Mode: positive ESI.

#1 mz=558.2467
**above 40% of base peak** 98.0597 [C5H8NO+] / 208.1330 [C12H18NO2+] / 316.2272 [C20H30NO2+] / 460.2689 [C26H38NO6+ (loss of C2H3KO2)] / 558.2455 [precursor]
**10-40%** 154.0860 [C8H12NO2+] / 442.2592 [C26H36NO5+ (loss of C2H5KO3)] / 478.2786 [C26H40NO7+ (loss of C2HKO)]
**below 10%** 81.0332 [C5H5O+] / 93.0694 [C7H9+] / 95.0853 [C7H11+] / 99.0437 [C5H7O2+] / 107.0488 [C7H7O+] / 107.0850 [C8H11+] / 109.0643 [C7H9O+] / 110.0963 [C7H12N+] / 119.0850 [C9H11+] / 133.1013 / 136.0753 [C8H10NO+] / 145.1009 [C11H13+] / 150.0910 [C9H12NO+] / 157.1009 [C12H13+] / 159.1168 [C12H15+] / 180.1383 [C11H18NO+] / 318.2072 [C19H28NO3+] / 372.2536 [C23H34NO3+ (loss of C5H7KO5)] / 398.2687 [C25H36NO3+ (loss of C3H5KO5)] / 540.2347 [C28H39KNO7+ (loss of H2O)]
Annotation?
Best ion formula, uncertain: C28H41KNO8+. Another ion of the same compound would help confirm this. Elutes at 358 s.

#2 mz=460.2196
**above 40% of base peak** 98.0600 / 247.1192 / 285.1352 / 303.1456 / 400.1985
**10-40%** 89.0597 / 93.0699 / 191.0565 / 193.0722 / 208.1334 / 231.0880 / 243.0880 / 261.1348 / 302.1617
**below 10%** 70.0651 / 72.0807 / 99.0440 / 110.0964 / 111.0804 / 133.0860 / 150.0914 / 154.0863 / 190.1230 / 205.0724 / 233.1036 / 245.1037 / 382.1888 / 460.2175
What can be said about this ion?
Mass differences fit C2H4O2 to 400.1985. Fragments with one fitting formula: 111.0804 C7H11O+, 110.0964 C7H12N+, 99.0440 C5H7O2+, 98.0600 C5H8NO+, 93.0699 C7H9+, 89.0597 C4H9O2+, 72.0807 C4H10N+, 70.0651 C4H8N+. Possible markers: 89.0597 (polyethylene glycol unit). Ranked ion formulas (unconfirmed): C22H38NO5S2+, score 0.14. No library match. Elutes at 358 s.

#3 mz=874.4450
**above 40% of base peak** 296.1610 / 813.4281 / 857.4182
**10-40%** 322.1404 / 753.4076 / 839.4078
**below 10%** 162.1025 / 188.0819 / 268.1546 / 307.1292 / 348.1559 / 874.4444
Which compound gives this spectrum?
Mass differences fit NH3 to 857.4182, H2O + NH3 to 839.4078. No confident formula. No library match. Elutes at 358 s.

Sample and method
Sample origin: Burkholderia
Instrument: Orbitrap ID-X
Study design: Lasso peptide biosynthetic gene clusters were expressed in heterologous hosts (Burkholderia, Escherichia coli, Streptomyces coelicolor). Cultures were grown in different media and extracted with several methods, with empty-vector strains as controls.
Extract: XAD resin
Method: Orbitrap ID-X LC-MS/MS
Data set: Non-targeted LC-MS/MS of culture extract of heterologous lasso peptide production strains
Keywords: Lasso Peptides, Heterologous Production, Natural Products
